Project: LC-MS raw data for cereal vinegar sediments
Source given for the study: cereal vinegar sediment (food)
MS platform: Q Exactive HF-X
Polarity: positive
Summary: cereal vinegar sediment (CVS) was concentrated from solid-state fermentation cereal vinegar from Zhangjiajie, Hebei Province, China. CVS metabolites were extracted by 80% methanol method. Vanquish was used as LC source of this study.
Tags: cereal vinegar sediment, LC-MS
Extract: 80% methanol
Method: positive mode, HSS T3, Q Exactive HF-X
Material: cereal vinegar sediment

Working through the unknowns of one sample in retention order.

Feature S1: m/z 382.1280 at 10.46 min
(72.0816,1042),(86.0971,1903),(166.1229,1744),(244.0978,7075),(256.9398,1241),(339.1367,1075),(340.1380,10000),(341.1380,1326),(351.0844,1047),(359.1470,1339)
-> Fragments with one fitting formula: 86.0971 C5H12N+, 72.0816 C4H10N+.

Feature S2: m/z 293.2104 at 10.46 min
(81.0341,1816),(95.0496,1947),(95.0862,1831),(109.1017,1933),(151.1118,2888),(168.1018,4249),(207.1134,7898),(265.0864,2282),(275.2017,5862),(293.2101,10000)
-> Neutral losses: H2O to 275.2017. Fragments with one fitting formula: 109.1017 C8H13+, 95.0862 C7H11+, 95.0496 C6H7O+, 81.0341 C5H5O+.

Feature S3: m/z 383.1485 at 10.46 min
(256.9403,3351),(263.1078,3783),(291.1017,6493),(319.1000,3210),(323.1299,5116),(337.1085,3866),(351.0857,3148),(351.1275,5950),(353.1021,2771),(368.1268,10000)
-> Reads as metal adduct ion.

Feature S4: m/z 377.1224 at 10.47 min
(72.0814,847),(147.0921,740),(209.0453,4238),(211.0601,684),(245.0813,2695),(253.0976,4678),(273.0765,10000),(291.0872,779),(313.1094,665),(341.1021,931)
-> C19H21O8+; most likely C19H20O8 as [M+H]+. No structure assigned.
Annotated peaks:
- 313.1094: C18H17O5+ (CH2O2 + H2O lost)
- 291.0872: C15H15O6+ (C4H6O2 lost)
- 273.0765: C15H13O5+ (C4H8O3 lost)
- 245.0813: C14H13O4+ (C5H8O4 lost)
- 211.0601: C10H11O5+ (C9H10O3 lost)
- 209.0453: C10H9O5+ (C9H12O3 lost)

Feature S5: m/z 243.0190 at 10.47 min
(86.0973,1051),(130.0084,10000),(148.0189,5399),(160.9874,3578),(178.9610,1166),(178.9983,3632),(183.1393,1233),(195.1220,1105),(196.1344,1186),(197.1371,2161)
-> Unknown.

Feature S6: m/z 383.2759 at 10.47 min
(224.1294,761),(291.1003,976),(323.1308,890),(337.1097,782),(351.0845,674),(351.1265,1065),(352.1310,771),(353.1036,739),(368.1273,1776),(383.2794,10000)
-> Unknown.

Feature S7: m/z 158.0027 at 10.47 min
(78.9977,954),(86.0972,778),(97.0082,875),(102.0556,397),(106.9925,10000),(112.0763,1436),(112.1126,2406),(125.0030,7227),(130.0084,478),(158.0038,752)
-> Unknown.

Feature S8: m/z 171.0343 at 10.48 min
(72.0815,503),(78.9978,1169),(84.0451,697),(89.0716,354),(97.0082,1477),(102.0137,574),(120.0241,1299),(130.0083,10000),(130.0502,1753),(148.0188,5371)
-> Fragments with one fitting formula: 84.0451 C4H6NO+.

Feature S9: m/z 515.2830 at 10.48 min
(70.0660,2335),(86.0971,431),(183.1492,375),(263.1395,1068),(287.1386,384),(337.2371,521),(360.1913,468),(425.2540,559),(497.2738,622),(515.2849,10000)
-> Neutral losses: H2O to 497.2738. Fragments with one fitting formula: 86.0971 C5H12N+, 70.0660 C4H8N+. Tentative formulas, best first: C25H40N4NaO6+ (score 0.10, explains 83%).

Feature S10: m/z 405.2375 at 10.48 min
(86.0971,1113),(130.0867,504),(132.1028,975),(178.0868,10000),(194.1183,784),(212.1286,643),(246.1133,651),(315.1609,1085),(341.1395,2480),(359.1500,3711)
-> Fragments with one fitting formula: 132.1028 C6H14NO2+, 130.0867 C6H12NO2+, 86.0971 C5H12N+.

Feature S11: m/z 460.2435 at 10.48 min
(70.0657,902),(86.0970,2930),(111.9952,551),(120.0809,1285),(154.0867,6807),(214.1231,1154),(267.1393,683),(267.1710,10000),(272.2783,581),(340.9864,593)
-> Tentative formulas, best first: C24H34N3O6+ (score 0.55, explains 75%). The first would be C24H33N3O6 as [M+H]+. Under C24H34N3O6+: fragments: 267.1710 C14H23N2O3+, 267.1393 C18H19O2+, 214.1231 C14H16NO+, 154.0867 C8H12NO2+, 120.0809 C8H10N+, 86.0970 C5H12N+, 70.0657 C4H8N+.

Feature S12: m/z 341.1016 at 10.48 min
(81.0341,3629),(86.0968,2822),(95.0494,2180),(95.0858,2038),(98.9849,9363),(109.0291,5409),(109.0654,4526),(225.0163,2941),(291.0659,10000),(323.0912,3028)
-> Fragments with one fitting formula: 109.0654 C7H9O+, 109.0291 C6H5O2+, 95.0858 C7H11+, 95.0494 C6H7O+, 86.0968 C5H12N+, 81.0341 C5H5O+.

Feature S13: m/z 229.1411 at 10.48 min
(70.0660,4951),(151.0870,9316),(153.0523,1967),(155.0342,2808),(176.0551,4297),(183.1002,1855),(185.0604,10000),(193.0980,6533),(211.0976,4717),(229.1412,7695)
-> Neutral losses: C2H6O to 183.1002.

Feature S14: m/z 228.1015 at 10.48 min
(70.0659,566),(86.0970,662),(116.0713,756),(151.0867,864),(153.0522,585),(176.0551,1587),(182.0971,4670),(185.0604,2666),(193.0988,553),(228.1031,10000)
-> Ion formula probably C14H14NO2+.
Annotated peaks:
- 228.1031: precursor
- 185.0604: C12H9O2+ (C2H5N lost)
- 182.0971: C13H12N+ (CH2O2 lost)
- 70.0659: C4H8N+ (C10H6O2 lost)

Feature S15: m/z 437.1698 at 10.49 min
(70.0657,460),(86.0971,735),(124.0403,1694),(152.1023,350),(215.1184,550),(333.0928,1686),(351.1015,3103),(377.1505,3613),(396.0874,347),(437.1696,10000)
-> Neutral losses: C2H4O2 to 377.1505. Fragments with one fitting formula: 124.0403 C6H6NO2+, 86.0971 C5H12N+, 70.0657 C4H8N+. Tentative formulas, best first: C16H29N4O8S+ (score 0.17, explains 67%).

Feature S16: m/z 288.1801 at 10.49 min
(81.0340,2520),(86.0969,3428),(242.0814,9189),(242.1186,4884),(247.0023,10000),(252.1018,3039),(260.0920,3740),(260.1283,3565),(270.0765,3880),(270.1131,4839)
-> Fragments with one fitting formula: 86.0969 C5H12N+, 81.0340 C5H5O+.

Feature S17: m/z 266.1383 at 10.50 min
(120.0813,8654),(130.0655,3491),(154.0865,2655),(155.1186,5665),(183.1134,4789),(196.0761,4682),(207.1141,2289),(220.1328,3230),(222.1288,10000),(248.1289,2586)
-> The ion is C14H20NO4+. A better scan would help confirm this.

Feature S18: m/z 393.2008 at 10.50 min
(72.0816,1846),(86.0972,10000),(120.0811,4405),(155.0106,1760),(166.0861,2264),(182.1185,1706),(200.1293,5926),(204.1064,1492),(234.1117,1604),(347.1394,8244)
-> Fragments with one fitting formula: 120.0811 C8H10N+, 86.0972 C5H12N+, 72.0816 C4H10N+.

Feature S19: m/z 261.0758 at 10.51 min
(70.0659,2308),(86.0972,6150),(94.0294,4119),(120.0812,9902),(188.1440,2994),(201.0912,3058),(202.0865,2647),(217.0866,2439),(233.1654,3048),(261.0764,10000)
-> Neutral losses: CO2 to 217.0866. Fragments with one fitting formula: 94.0294 C5H4NO+, 86.0972 C5H12N+, 70.0659 C4H8N+.

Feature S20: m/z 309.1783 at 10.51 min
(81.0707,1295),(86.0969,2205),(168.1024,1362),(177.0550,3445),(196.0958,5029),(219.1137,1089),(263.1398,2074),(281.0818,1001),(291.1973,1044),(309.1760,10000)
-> Fragments with one fitting formula: 86.0969 C5H12N+, 81.0707 C6H9+.

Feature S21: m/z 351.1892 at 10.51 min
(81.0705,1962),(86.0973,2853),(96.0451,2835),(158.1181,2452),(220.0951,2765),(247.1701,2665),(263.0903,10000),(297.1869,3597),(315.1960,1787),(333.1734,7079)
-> Ion formula probably C16H28N2NaO5+. Another ion of the same compound would help confirm this.
Annotated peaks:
- 263.0903: C12H16NaO5+ (C4H12N2 lost)
- 220.0951: C10H15NNaO3+ (C6H13NO2 lost)
- 158.1181: C8H16NO2+ (C8H12NNaO3 lost)
- 96.0451: C5H6NO+
- 86.0973: C5H12N+
- 81.0705: C6H9+

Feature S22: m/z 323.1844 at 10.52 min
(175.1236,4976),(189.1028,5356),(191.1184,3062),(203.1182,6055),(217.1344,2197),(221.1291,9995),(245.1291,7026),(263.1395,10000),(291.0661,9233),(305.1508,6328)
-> No confident match or formula.

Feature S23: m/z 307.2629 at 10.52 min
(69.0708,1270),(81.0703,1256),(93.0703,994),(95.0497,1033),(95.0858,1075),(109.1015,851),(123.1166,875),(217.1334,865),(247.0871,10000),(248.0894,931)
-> C20H35O2+; most likely C20H34O2 as [M+H]+. No structure assigned.

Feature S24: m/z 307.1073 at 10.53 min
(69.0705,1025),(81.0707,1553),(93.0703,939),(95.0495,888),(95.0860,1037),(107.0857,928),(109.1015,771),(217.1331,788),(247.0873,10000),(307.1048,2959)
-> Ion formula probably C18H15N2O3+. The call may need more than this one scan.
Annotated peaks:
- 247.0873: C16H11N2O+ (C2H4O2 lost)
- 95.0495: C6H7O+
- 93.0703: C7H9+
- 81.0707: C6H9+

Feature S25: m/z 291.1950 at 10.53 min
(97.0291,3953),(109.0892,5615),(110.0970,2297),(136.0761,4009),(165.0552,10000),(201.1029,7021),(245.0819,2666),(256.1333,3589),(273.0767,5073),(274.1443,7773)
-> Ion formula probably C18H27O3+. A better scan would help confirm this. Much of the strong signal is not assigned to this ion.

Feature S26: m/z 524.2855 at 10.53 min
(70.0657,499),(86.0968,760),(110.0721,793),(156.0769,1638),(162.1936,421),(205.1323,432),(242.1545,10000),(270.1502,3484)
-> Fragments with one fitting formula: 156.0769 C6H10N3O2+, 110.0721 C5H8N3+, 86.0968 C5H12N+.

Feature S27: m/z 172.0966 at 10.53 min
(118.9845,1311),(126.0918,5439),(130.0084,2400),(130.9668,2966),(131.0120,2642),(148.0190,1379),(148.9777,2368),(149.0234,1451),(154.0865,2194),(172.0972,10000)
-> C8H14NO3+; most likely C8H13NO3 as [M+H]+. No structure assigned.

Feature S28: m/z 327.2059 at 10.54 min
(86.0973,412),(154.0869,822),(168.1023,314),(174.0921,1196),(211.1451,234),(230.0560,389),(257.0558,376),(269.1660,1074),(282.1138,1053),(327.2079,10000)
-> Reads as metal adduct ion.

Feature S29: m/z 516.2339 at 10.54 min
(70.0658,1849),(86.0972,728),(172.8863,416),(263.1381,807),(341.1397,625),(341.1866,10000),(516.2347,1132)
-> Fragments with one fitting formula: 86.0972 C5H12N+, 70.0658 C4H8N+. Tentative formulas, best first: C26H34N3O8+ (score 0.39, explains 92%).

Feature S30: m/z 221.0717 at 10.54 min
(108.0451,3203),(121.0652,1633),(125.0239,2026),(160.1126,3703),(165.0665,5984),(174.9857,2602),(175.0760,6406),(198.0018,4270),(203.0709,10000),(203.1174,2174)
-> Fragments with one fitting formula: 121.0652 C8H9O+.

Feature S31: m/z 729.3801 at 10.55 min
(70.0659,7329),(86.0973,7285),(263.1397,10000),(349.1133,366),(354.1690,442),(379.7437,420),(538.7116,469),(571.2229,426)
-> Fragments with one fitting formula: 86.0973 C5H12N+, 70.0659 C4H8N+. Tentative formulas, best first: C35H57N2O14+ (score 0.17, explains 83%).

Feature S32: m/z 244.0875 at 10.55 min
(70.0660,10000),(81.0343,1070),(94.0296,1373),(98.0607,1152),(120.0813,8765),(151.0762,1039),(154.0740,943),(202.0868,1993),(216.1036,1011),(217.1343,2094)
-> Fragments with one fitting formula: 151.0762 C9H11O2+, 94.0296 C5H4NO+, 81.0343 C5H5O+, 70.0660 C4H8N+.

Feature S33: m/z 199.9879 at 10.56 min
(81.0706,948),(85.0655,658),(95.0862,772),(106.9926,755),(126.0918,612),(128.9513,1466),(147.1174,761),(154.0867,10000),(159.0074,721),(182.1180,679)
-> Unknown.

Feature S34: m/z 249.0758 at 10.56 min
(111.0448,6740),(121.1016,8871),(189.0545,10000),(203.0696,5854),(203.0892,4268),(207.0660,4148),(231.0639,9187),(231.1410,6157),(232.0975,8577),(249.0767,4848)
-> The ion is C13H13O5+.
